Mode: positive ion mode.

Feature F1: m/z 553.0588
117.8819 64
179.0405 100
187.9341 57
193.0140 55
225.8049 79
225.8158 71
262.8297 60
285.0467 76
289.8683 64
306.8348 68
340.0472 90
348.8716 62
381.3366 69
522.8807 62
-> Reads as inorganic or metal-containing ion. Confidence 0.65. Retention 10.4 min. CE 35.

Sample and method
Acquired on: Q Exactive
Preparation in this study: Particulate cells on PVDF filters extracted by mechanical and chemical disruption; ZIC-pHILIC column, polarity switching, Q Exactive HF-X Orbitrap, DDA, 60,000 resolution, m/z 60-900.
Time: 6 hours
Latitude and longitude as deposited: 48.15 N, 123.01 W
Material: marine particulate matter on filter
Treatment: 13C7,15N-labelled homarine
Method: HILIC positive mode DDA
Dose: 90 nM
Setting: Puget Sound seawater, 8 m depth, summer
Title: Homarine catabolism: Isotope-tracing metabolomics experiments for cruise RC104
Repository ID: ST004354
